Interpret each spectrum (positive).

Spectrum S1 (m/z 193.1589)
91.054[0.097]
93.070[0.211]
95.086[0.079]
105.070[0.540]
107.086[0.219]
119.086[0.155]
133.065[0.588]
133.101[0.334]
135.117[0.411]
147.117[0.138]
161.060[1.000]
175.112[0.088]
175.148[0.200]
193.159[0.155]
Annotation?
The ion is C13H21O+. Confidence 1.00. RT 4.0 min.
Fragment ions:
  193.159 = precursor
  175.148 = C13H19+ (loss of H2O)
  147.117 = C11H15+ (loss of C2H6O)
  135.117 = C10H15+ (loss of C3H6O)
  133.101 = C10H13+ (loss of C3H8O)
  119.086 = C9H11+ (loss of C4H10O)
  107.086 = C8H11+ (loss of C5H10O)
  105.070 = C8H9+ (loss of C5H12O)
  95.086 = C7H11+ (loss of C6H10O)
  93.070 = C7H9+ (loss of C6H12O)
  91.054 = C7H7+ (loss of C6H14O)

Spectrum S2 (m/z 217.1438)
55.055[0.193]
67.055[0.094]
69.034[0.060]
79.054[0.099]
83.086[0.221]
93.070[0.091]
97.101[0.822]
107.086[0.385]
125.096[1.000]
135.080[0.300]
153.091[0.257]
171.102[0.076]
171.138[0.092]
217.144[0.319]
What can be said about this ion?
Tentatively azelaic acid monoethyl ester, CCOC(=O)CCCCCCCC(=O)O or a related isomer (C11H20O4, [M+H]+). Confidence 0.51. RT 4.0 min.
Fragment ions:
  217.144 = precursor
  171.138 = C10H19O2+ (loss of CH2O2)
  171.102 = C9H15O3+ (loss of C2H6O)
  153.091 = C9H13O2+ (loss of C2H8O2)
  135.080 = C9H11O+ (loss of C2H10O3)
  125.096 = C8H13O+ (loss of C3H8O3)
  107.086 = C8H11+ (loss of C3H10O4)
  97.101 = C7H13+ (loss of C4H8O4)
  93.070 = C7H9+ (loss of C4H12O4)
  83.086 = C6H11+ (loss of C5H10O4)
  79.054 = C6H7+ (loss of C5H14O4)
  69.034 = C4H5O+ (loss of C7H16O3)
  67.055 = C5H7+ (loss of C6H14O4)
  55.055 = C4H7+ (loss of C7H14O4)
Candidates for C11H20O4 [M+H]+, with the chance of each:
  azelaic acid monoethyl ester, CCOC(=O)CCCCCCCC(=O)O, p=47%
  Undecanedioic acid, O=C(O)CCCCCCCCCC(=O)O, p=3%
  not listed, p=50%

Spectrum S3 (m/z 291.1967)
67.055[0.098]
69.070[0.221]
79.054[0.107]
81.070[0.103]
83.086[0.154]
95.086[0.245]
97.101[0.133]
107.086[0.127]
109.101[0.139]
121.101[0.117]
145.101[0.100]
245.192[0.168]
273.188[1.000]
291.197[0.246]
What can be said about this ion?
Tentative composition C18H27O3+. Confidence 0.85. RT 4.4 min.
Fragment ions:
  291.197 = precursor
  145.101 = C11H13+ (loss of C7H14O3)
  121.101 = C9H13+ (loss of C9H14O3)
  109.101 = C8H13+ (loss of C10H14O3)
  107.086 = C8H11+ (loss of C10H16O3)
  97.101 = C7H13+ (loss of C11H14O3)
  95.086 = C7H11+ (loss of C11H16O3)
  83.086 = C6H11+
  81.070 = C6H9+
  79.054 = C6H7+
  69.070 = C5H9+
  67.055 = C5H7+

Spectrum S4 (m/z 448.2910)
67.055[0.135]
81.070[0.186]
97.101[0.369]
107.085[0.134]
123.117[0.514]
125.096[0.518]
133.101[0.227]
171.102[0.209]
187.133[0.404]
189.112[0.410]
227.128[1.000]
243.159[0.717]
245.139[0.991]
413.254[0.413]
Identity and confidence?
Tentative composition C22H42NO8+. RT 4.3 min.
Fragment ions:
  413.254 = C22H37O7+ (loss of H2O + NH3)
  245.139 = C12H21O5+
  243.159 = C13H23O4+
  227.128 = C12H19O4+
  189.112 = C9H17O4+
  187.133 = C10H19O3+
  171.102 = C9H15O3+
  133.101 = C10H13+
  125.096 = C8H13O+
  123.117 = C9H15+
  107.085 = C8H11+
  97.101 = C7H13+
  81.070 = C6H9+
  67.055 = C5H7+

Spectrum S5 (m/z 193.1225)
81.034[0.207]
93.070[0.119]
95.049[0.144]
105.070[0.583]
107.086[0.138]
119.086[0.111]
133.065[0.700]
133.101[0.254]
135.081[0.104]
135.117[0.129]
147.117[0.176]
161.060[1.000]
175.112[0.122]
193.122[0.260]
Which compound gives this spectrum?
The ion is C12H17O2+. Confidence 1.00. RT 4.0 min.
Fragment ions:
  193.122 = precursor
  175.112 = C12H15O+ (loss of H2O)
  147.117 = C11H15+ (loss of CH2O2)
  135.117 = C10H15+ (loss of C2H2O2)
  135.081 = C9H11O+ (loss of C3H6O)
  133.101 = C10H13+ (loss of C2H4O2)
  133.065 = C9H9O+ (loss of C3H8O)
  119.086 = C9H11+ (loss of C3H6O2)
  107.086 = C8H11+ (loss of C4H6O2)
  105.070 = C8H9+ (loss of C4H8O2)
  95.049 = C6H7O+ (loss of C6H10O)
  93.070 = C7H9+ (loss of C5H8O2)
  81.034 = C5H5O+ (loss of C7H12O)

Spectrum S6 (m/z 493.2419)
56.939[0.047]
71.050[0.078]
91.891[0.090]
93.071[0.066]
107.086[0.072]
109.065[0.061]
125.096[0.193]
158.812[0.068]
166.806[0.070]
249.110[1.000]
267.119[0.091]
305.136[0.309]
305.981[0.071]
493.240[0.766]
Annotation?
Tentative composition C24H38NaO9+. Confidence 0.72. RT 4.3 min.
Fragment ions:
  493.240 = precursor
  305.136 = C15H22NaO5+ (loss of C9H16O4)
  249.110 = C12H18NaO4+
  125.096 = C8H13O+
  109.065 = C7H9O+
  107.086 = C8H11+
  93.071 = C7H9+
  71.050 = C4H7O+

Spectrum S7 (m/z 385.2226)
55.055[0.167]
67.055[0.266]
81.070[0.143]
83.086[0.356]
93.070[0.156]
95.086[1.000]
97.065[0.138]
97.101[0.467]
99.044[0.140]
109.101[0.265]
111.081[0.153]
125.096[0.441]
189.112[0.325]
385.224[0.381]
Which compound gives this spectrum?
Tentative composition C20H33O7+. A better scan would help confirm this. Confidence 0.80. RT 4.0 min.
Fragment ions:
  385.224 = precursor
  189.112 = C9H17O4+ (loss of C11H16O3)
  125.096 = C8H13O+
  111.081 = C7H11O+
  109.101 = C8H13+
  99.044 = C5H7O2+
  97.101 = C7H13+
  97.065 = C6H9O+
  95.086 = C7H11+
  93.070 = C7H9+
  83.086 = C6H11+
  81.070 = C6H9+
  67.055 = C5H7+
  55.055 = C4H7+

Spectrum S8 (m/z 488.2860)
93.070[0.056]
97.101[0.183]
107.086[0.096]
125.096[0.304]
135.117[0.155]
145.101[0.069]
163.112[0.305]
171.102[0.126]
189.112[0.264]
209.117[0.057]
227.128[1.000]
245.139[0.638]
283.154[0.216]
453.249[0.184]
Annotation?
Tentative composition C24H42NO9+. This ion alone may not settle the call. Confidence 0.71. RT 4.3 min.
Fragment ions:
  453.249 = C24H37O8+ (loss of H2O + NH3)
  283.154 = C15H23O5+
  245.139 = C12H21O5+
  227.128 = C12H19O4+
  209.117 = C12H17O3+
  189.112 = C9H17O4+
  171.102 = C9H15O3+
  163.112 = C11H15O+
  145.101 = C11H13+
  135.117 = C10H15+
  125.096 = C8H13O+
  107.086 = C8H11+
  97.101 = C7H13+
  93.070 = C7H9+

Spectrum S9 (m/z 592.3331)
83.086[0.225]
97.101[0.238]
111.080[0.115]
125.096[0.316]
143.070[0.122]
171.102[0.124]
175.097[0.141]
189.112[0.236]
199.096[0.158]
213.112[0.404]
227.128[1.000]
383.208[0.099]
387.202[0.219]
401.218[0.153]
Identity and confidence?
Tentative composition C28H50NO12+. RT 4.4 min.
Fragment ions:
  401.218 = C20H33O8+ (loss of C8H17NO4)
  387.202 = C19H31O8+
  383.208 = C20H31O7+
  227.128 = C12H19O4+
  213.112 = C11H17O4+
  199.096 = C10H15O4+
  189.112 = C9H17O4+
  175.097 = C8H15O4+
  171.102 = C9H15O3+
  143.070 = C7H11O3+
  125.096 = C8H13O+
  111.080 = C7H11O+
  97.101 = C7H13+
  83.086 = C6H11+

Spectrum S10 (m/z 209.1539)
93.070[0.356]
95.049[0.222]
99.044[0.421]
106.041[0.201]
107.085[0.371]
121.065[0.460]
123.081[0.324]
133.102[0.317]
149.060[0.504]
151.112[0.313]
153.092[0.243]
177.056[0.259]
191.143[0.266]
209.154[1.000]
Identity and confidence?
Likely formula C13H20O2 ([M+H]+, ion C13H21O2+). Confidence 0.80. RT 4.4 min.
Fragment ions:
  209.154 = precursor
  191.143 = C13H19O+ (loss of H2O)
  153.092 = C9H13O2+ (loss of C4H8)
  151.112 = C10H15O+ (loss of C3H6O)
  133.102 = C10H13+ (loss of C3H8O2)
  121.065 = C8H9O+ (loss of C5H12O)
  107.085 = C8H11+ (loss of C5H10O2)
  106.041 = C7H6O+•
  99.044 = C5H7O2+ (loss of C8H14)
  95.049 = C6H7O+ (loss of C7H14O)
  93.070 = C7H9+ (loss of C6H12O2)
Candidates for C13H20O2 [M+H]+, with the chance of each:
  CC(=O)C=CC12OC1(C)CCCC2(C)C, p=10%
  hydroxy-beta-ionone, CC(=O)C=CC1=C(C)CC(O)CC1(C)C, p=6%
  not listed, p=84%

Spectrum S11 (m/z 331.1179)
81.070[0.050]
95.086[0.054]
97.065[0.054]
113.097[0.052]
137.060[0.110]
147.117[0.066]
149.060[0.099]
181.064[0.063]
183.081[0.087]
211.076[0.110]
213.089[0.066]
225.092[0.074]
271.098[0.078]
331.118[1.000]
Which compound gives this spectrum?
Likely formula C18H18O6 ([M+H]+, ion C18H19O6+). Confidence 0.70. RT 4.1 min.
Fragment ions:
  331.118 = precursor
  211.076 = C14H11O2+ (loss of C4H8O4)
  183.081 = C13H11O+ (loss of C5H8O5)
  149.060 = C9H9O2+ (loss of C9H10O4)
  147.117 = C11H15+ (loss of C7H4O6)
  137.060 = C8H9O2+ (loss of C10H10O4)
  113.097 = C7H13O+
  97.065 = C6H9O+
  95.086 = C7H11+
  81.070 = C6H9+
Candidates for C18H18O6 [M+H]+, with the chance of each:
  CC(=O)OCc1cc(-c2ccc(O)c(COC(C)=O)c2)ccc1O, p=7%
  Ficusal, COc1cc(C2Oc3c(OC)cc(C=O)cc3C2CO)ccc1O, p=4%
  not listed, p=89%

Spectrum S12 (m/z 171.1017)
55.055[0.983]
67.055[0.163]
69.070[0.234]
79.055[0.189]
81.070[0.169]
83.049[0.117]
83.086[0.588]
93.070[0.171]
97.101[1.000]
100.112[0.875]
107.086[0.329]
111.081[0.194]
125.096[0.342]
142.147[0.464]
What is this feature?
Likely formula C9H14O3 ([M+H]+, ion C9H15O3+). Confidence 0.78. RT 4.0 min.
Fragment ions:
  125.096 = C8H13O+ (loss of CH2O2)
  111.081 = C7H11O+ (loss of C2H4O2)
  107.086 = C8H11+ (loss of CH2O2 + H2O)
  97.101 = C7H13+ (loss of C2H2O3)
  93.070 = C7H9+ (loss of C2H6O3)
  83.086 = C6H11+ (loss of C3H4O3)
  83.049 = C5H7O+ (loss of C4H8O2)
  81.070 = C6H9+ (loss of C3H6O3)
  79.055 = C6H7+ (loss of C3H8O3)
  69.070 = C5H9+ (loss of C4H6O3)
  67.055 = C5H7+ (loss of C4H8O3)
  55.055 = C4H7+ (loss of C5H8O3)

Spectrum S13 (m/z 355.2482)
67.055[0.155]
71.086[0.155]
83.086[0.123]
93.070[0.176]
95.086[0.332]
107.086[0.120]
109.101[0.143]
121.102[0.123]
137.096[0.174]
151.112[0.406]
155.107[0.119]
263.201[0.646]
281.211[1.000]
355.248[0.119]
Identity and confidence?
Likely formula C20H34O5 ([M+H]+, ion C20H35O5+). Confidence 0.79. RT 4.5 min.
Fragment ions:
  355.248 = precursor
  281.211 = C17H29O3+ (loss of C3H6O2)
  263.201 = C17H27O2+ (loss of C3H8O3)
  155.107 = C9H15O2+
  151.112 = C10H15O+
  137.096 = C9H13O+
  121.102 = C9H13+
  109.101 = C8H13+
  107.086 = C8H11+
  95.086 = C7H11+
  93.070 = C7H9+
  83.086 = C6H11+
  71.086 = C5H11+
  67.055 = C5H7+

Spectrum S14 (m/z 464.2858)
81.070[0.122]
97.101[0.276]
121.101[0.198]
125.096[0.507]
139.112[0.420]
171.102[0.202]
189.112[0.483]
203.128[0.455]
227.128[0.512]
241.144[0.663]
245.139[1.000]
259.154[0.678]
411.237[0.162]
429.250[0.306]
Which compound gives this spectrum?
Tentative composition C22H42NO9+. RT 4.2 min.
Fragment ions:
  429.250 = C22H37O8+ (loss of H2O + NH3)
  411.237 = C22H35O7+ (loss of 2 H2O + NH3)
  259.154 = C13H23O5+
  245.139 = C12H21O5+
  241.144 = C13H21O4+
  227.128 = C12H19O4+
  203.128 = C10H19O4+
  189.112 = C9H17O4+
  171.102 = C9H15O3+
  139.112 = C9H15O+
  125.096 = C8H13O+
  121.101 = C9H13+
  97.101 = C7H13+
  81.070 = C6H9+

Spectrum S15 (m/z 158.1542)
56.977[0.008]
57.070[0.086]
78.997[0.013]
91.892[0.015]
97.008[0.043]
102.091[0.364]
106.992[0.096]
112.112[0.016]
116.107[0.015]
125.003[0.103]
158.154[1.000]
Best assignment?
Likely formula C9H19NO ([M+H]+, ion C9H20NO+). Confidence 0.82. RT 4.1 min.
Fragment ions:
  158.154 = precursor
  116.107 = C6H14NO+ (loss of C3H6)
  112.112 = C7H14N+ (loss of C2H6O)
  102.091 = C5H12NO+ (loss of C4H8)
  57.070 = C4H9+ (loss of C5H11NO)

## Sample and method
Source: Homo sapiens
Acquired on: Q Exactive
Study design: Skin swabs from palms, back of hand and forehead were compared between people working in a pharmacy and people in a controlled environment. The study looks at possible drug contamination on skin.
Material: skin swab
Data set: Pharm vs Control Skin study
